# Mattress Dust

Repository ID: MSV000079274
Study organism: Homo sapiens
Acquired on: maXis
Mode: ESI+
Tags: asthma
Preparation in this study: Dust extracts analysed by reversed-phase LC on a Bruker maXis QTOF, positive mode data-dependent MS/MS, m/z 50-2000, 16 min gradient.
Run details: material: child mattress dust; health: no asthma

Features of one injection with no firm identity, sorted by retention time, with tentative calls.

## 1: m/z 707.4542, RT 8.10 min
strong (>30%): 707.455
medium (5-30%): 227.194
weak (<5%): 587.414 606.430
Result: Ion formula probably C34H68NaO13+. This scan alone may not settle the call. Confidence 0.70.

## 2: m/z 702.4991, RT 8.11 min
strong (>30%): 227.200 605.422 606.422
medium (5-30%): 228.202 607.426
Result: The ion is C34H72NO13+. This scan alone may not settle the call. Confidence 0.92.

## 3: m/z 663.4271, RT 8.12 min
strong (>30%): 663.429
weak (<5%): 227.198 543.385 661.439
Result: [M+Na]+ of C32H64O12; a weak lead is CCCCCCCCCCCC(=O)OCCOCCOCCOCCOCCOCCOCCOCCOCCOCCO or something close to it. Confidence 0.57.
Structure candidates for C32H64O12 [M+Na]+, most likely first: CCCCCCCCCCCC(=O)OCCOCCOCCOCCOCCOCCOCCOCCOCCOCCO: 57%; something else: 43%

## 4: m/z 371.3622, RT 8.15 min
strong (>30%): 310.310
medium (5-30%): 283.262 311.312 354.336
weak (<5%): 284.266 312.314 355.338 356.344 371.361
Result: Fragment formulas: 354.336 C22H44NO2+, 310.310 C20H40NO+, 283.262 C18H35O2+. C22H47N2O2+; most likely C22H46N2O2 as [M+H]+. No structure assigned. Confidence 0.99.
Structure candidates for C22H46N2O2 [M+H]+, most likely first: N-[2-(2-hydroxyethylamino)ethyl]octadecanamide, CCCCCCCCCCCCCCCCCC(=O)NCCNCCO: 30%; N-(2-aminoethyl)-N-(2-hydroxyethyl)octadecanamide, CCCCCCCCCCCCCCCCCC(=O)N(CCN)CCO: 3%; something else: 67%

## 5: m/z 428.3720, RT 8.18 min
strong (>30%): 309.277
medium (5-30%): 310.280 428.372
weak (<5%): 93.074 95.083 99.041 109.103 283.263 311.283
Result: [M]+ of C25H50NO4; a weak lead is CCCCCCCCC=CCCCCCCCC(=O)OCC[N+](C)(CCO)CCO or something close to it. Confidence 0.59.
Structure candidates for C25H50NO4 [M]+, most likely first: CCCCCCCCC=CCCCCCCCC(=O)OCC[N+](C)(CCO)CCO: 59%; something else: 41%

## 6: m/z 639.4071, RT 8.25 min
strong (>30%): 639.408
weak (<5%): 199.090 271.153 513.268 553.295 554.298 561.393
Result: Likely Nonoxynol-9, CCCCCCCCCc1ccc(OCCOCCOCCOCCOCCOCCOCCOCCOCCO)cc1 or a close isomer (C33H60O10, [M+Na]+). This scan alone may not settle the call. Confidence 0.74.
Structure candidates for C33H60O10 [M+Na]+, most likely first: Nonoxynol-9, CCCCCCCCCc1ccc(OCCOCCOCCOCCOCCOCCOCCOCCOCCO)cc1: 36%; CCCCCCCCCc1ccccc1OCCOCCOCCOCCOCCOCCOCCOCCOCCO: 4%; something else: 60%

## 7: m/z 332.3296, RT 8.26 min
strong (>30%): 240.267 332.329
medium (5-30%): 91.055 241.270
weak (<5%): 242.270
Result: [M]+ of C23H42N; a weak lead is dodecyl-[(4-ethylphenyl)methyl]-dimethylazanium, CCCCCCCCCCCC[N+](C)(C)Cc1ccc(CC)cc1 or something close to it. This scan alone may not settle the call. Confidence 0.54.
Structure candidates for C23H42N [M]+, most likely first: dodecyl-[(4-ethylphenyl)methyl]-dimethylazanium, CCCCCCCCCCCC[N+](C)(C)Cc1ccc(CC)cc1: 54%; something else: 46%

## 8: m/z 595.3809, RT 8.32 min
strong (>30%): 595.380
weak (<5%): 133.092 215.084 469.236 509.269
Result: Ion formula probably C33H55O9+. This scan alone may not settle the call. Confidence 0.77.
Structure candidates for C33H54O9 [M+H]+, most likely first: CC(C)CCC(O)C(C)C1C(OC2OC(CO)C(O)C(O)C2O)CC2C3CC=C4CC(O)CCC4(C)C3CC(=O)C21C: 16%; something else: 84%

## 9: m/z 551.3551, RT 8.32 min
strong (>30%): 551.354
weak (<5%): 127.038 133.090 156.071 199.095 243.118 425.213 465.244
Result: Fragment formulas: 465.244 C23H38NaO8+, 425.213 C20H34NaO8+, 127.038 C6H7O3+. C29H52NaO8+; most likely C29H52O8 as [M+Na]+. No structure assigned. Confidence 0.74.
Structure candidates for C29H52O8 [M+Na]+, most likely first: CCCCCCC(C)(C)c1ccc(OCCOCCOCCOCCOCCOCCOCCO)cc1: 46%; something else: 54%

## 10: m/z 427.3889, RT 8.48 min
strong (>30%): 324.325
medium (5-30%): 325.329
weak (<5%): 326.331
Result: [M+H]+ of C25H50N2O3; a weak lead is carboxymethyl-dimethyl-[3-(octadecanoylamino)propyl]azanium, CCCCCCCCCCCCCCCCCC(=O)NCCC[N+](C)(C)CC(=O)[O-] or something close to it. Confidence 0.69.
Structure candidates for C25H50N2O3 [M+H]+, most likely first: carboxymethyl-dimethyl-[3-(octadecanoylamino)propyl]azanium, CCCCCCCCCCCCCCCCCC(=O)NCCC[N+](C)(C)CC(=O)[O-]: 69%; CC(C)CCCCCCCCCCCCCCC(=O)NCCC[N+](C)(C)CC(=O)[O-]: 6%; something else: 25%

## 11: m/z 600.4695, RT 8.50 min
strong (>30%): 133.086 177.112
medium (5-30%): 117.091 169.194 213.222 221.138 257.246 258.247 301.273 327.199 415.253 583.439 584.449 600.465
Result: Main product ions: 583.439 C30H63O10+, 415.253 C18H39O10+, 257.246 C16H33O2+, 221.138 C10H21O5+, 213.222 C14H29O+, 169.194 C12H25+. [M+NH4]+ of C30H62O10; a weak lead is Polidocanol, CCCCCCCCCCCCOCCOCCOCCOCCOCCOCCOCCOCCOCCO or something close to it. Class: Organooxygen compounds. Confidence 0.58.
Structure candidates for C30H62O10 [M+NH4]+, most likely first: Polidocanol, CCCCCCCCCCCCOCCOCCOCCOCCOCCOCCOCCOCCOCCO: 58%; something else: 42%

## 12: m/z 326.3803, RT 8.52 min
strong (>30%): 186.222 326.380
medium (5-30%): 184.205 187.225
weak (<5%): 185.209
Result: Likely Didecyl-dimethylammonium, CCCCCCCCCC[N+](C)(C)CCCCCCCCCC or a close isomer (C22H48N, [M]+). Class: Organonitrogen compounds. This scan alone may not settle the call. Confidence 0.72.
Structure candidates for C22H48N [M]+, most likely first: Didecyl-dimethylammonium, CCCCCCCCCC[N+](C)(C)CCCCCCCCCC: 36%; dodecyl-dimethyl-octylazanium, CCCCCCCCCCCC[N+](C)(C)CCCCCCCC: 4%; something else: 60%

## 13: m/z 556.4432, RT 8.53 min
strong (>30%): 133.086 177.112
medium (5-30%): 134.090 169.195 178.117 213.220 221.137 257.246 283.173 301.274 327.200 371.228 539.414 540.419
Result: Main product ions: 539.414 C28H59O9+, 371.228 C16H35O9+, 257.246 C16H33O2+, 221.137 C10H21O5+, 213.220 C14H29O+, 169.195 C12H25+. [M+NH4]+ of C28H58O9; a weak lead is Octaethylene glycol monododecyl ether, CCCCCCCCCCCCOCCOCCOCCOCCOCCOCCOCCOCCO or something close to it. Class: Organooxygen compounds. Confidence 0.60.
Structure candidates for C28H58O9 [M+NH4]+, most likely first: Octaethylene glycol monododecyl ether, CCCCCCCCCCCCOCCOCCOCCOCCOCCOCCOCCOCCO: 60%; something else: 40%

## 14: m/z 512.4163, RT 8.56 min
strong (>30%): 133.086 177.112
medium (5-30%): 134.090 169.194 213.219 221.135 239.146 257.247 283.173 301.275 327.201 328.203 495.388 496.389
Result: Assigned ions: 495.388 C26H55O8+, 327.201 C14H31O8+. [M+NH4]+ of C26H54O8; a weak lead is Dodecylheptaglycol, CCCCCCCCCCCCOCCOCCOCCOCCOCCOCCOCCO or something close to it. Class: Organooxygen compounds. Confidence 0.64.
Structure candidates for C26H54O8 [M+NH4]+, most likely first: Dodecylheptaglycol, CCCCCCCCCCCCOCCOCCOCCOCCOCCOCCOCCO: 64%; something else: 36%

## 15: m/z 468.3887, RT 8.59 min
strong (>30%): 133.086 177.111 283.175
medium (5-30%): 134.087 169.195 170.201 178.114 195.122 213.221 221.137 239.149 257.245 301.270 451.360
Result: Main product ions: 451.360 C24H51O7+, 283.175 C12H27O7+, 257.245 C16H33O2+, 169.195 C12H25+. [M+NH4]+ of C24H50O7; a weak lead is Hexaethylene glycol monododecyl ether, CCCCCCCCCCCCOCCOCCOCCOCCOCCOCCO or something close to it. Class: Organooxygen compounds. Confidence 0.53.
Structure candidates for C24H50O7 [M+NH4]+, most likely first: Hexaethylene glycol monododecyl ether, CCCCCCCCCCCCOCCOCCOCCOCCOCCOCCO: 53%; something else: 47%

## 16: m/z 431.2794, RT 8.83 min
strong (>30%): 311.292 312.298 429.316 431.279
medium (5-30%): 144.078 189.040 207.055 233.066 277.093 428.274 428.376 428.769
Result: The ion is C26H39O5+. This scan alone may not settle the call.

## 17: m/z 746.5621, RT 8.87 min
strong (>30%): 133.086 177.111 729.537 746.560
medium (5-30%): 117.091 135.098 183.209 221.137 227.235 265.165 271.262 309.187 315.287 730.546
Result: Fragment formulas: 729.537 C37H77O13+, 315.287 C19H39O3+, 271.262 C17H35O2+, 221.137 C10H21O5+. Ion formula probably C37H80NO13+. Confidence 0.53.
Structure candidates for C37H76O13 [M+NH4]+, most likely first: CCCCCCCCCCCCCOCCOCCOCCOCCOCCOCCOCCOCCOCCOCCOCCOCCO: 28%; CC(C)CCCCCCCCCCOCCOCCOCCOCCOCCOCCOCCOCCOCCOCCOCCOCCO: 4%; CCCCCCC(CCCCC)COCCOCCOCCOCCOCCOCCOCCOCCOCCOCCOCCOCCO: 3%; something else: 65%

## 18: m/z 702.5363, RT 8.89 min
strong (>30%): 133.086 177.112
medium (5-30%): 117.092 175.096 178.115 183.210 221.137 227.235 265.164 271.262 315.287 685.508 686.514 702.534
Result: Main product ions: 685.508 C35H73O12+, 271.262 C17H35O2+, 221.137 C10H21O5+. C35H76NO12+; most likely C35H72O12 as [M+NH4]+. No structure assigned. Class: Organooxygen compounds. Confidence 0.80.
Structure candidates for C35H72O12 [M+NH4]+, most likely first: CCCCCCCCCCCCCOCCOCCOCCOCCOCCOCCOCCOCCOCCOCCOCCO: 32%; CC(C)CCCCCCCCCCOCCOCCOCCOCCOCCOCCOCCOCCOCCOCCOCCO: 4%; something else: 64%

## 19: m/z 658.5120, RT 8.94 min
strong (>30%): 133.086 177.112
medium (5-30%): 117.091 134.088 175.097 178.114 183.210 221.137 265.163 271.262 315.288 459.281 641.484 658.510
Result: Fragments: 641.484 C33H69O11+, 221.137 C10H21O5+. [M+NH4]+ of C33H68O11; a weak lead is C13-Alcohol-10-ethoxylate, CCCCCCCCCCCCCOCCOCCOCCOCCOCCOCCOCCOCCOCCOCCO or something close to it. Class: Organooxygen compounds. Confidence 0.52.
Structure candidates for C33H68O11 [M+NH4]+, most likely first: C13-Alcohol-10-ethoxylate, CCCCCCCCCCCCCOCCOCCOCCOCCOCCOCCOCCOCCOCCOCCO: 41%; CC(C)CCCCCCCCCCOCCOCCOCCOCCOCCOCCOCCOCCOCCOCCO: 4%; something else: 55%

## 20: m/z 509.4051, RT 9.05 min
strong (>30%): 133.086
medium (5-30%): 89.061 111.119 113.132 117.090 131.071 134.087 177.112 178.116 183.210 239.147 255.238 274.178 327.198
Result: Fragment formulas: 327.198 C14H31O8+, 117.090 C6H13O2+. Ion formula probably C27H57O8+. Confidence 0.66.
Structure candidates for C27H56O8 [M+H]+, most likely first: CCCCCCCCCCCCCOCCOCCOCCOCCOCCOCCOCCO: 8%; CC(C)CCCCCCCCCCOCCOCCOCCOCCOCCOCCOCCO: 5%; something else: 87%

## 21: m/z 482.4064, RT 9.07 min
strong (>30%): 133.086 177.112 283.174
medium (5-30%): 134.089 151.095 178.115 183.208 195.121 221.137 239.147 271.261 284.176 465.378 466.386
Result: Main product ions: 465.378 C25H53O7+, 283.174 C12H27O7+, 239.147 C10H23O6+, 195.121 C8H19O5+, 183.208 C13H27+, 151.095 C6H15O4+. C25H56NO7+; most likely C25H52O7 as [M+NH4]+. No structure assigned. Confidence 0.87.
Structure candidates for C25H52O7 [M+NH4]+, most likely first: CCCCCCCCCCCCCOCCOCCOCCOCCOCCOCCO: 24%; CCCCCCCCCCCC(C)OCCOCCOCCOCCOCCOCCO (in silico): 8%; something else: 68%

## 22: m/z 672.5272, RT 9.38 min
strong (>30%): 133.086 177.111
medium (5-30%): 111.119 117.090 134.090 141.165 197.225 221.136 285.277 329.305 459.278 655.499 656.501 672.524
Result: Fragments: 655.499 C34H71O11+, 329.305 C20H41O3+, 285.277 C18H37O2+, 197.225 C14H29+. [M+NH4]+ of C34H70O11; a weak lead is CCCCCCCCCCCCCCOCCOCCOCCOCCOCCOCCOCCOCCOCCOCCO or something close to it. Class: Organooxygen compounds. Confidence 0.51.
Structure candidates for C34H70O11 [M+NH4]+, most likely first: CCCCCCCCCCCCCCOCCOCCOCCOCCOCCOCCOCCOCCOCCOCCO: 51%; something else: 49%

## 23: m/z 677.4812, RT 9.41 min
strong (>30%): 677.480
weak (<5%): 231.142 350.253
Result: The ion is C34H70NaO11+. Another ion of the same compound would help confirm this.

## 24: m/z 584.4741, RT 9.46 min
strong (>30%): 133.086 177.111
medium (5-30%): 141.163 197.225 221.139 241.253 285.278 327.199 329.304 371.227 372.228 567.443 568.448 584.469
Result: Peaks explained: 567.443 C30H63O9+, 371.227 C16H35O9+, 285.278 C18H37O2+, 241.253 C16H33O+, 221.139 C10H21O5+, 197.225 C14H29+. [M+NH4]+ of C30H62O9; a weak lead is CCCCCCCCCCCCCCOCCOCCOCCOCCOCCOCCOCCOCCO or something close to it. Class: Organooxygen compounds. Confidence 0.52.
Structure candidates for C30H62O9 [M+NH4]+, most likely first: CCCCCCCCCCCCCCOCCOCCOCCOCCOCCOCCOCCOCCO: 52%; something else: 48%

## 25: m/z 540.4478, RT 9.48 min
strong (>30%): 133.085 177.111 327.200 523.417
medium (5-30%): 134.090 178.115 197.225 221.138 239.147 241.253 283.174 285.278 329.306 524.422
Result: C28H62NO8+; most likely C28H58O8 as [M+NH4]+. No structure assigned. Class: Organooxygen compounds. This scan alone may not settle the call. Confidence 0.82.
Structure candidates for C28H58O8 [M+NH4]+, most likely first: CCCCCCCCCCCCCCOCCOCCOCCOCCOCCOCCOCCO: 36%; something else: 64%

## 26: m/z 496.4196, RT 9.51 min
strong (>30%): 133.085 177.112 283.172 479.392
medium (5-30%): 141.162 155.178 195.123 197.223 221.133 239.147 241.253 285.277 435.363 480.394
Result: C26H58NO7+; most likely C26H54O7 as [M+NH4]+. No structure assigned. Class: Organooxygen compounds. This scan alone may not settle the call. Confidence 0.88.
Structure candidates for C26H54O7 [M+NH4]+, most likely first: 3,6,9,12,15,18-Hexaoxadotriacontan-1-ol, CCCCCCCCCCCCCCOCCOCCOCCOCCOCCOCCO: 35%; CCCCCCCCCCCCC(C)OCCOCCOCCOCCOCCOCCO (in silico): 6%; something else: 59%

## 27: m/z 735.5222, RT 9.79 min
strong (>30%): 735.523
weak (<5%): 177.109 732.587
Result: Ion formula probably C37H76NaO12+. Another ion of the same compound would help confirm this.

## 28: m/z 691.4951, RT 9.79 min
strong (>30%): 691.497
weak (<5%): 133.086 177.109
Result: Ion formula probably C35H72NaO11+. Another ion of the same compound would help confirm this.

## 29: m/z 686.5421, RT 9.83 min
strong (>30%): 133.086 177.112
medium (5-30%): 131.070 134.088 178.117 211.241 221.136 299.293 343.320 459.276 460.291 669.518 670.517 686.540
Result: Ion formula probably C35H76NO11+. This scan alone may not settle the call. Confidence 0.73.
Structure candidates for C35H72O11 [M+NH4]+, most likely first: CCCCCCCCCCCCCCCOCCOCCOCCOCCOCCOCCOCCOCCOCCOCCO: 29%; something else: 71%
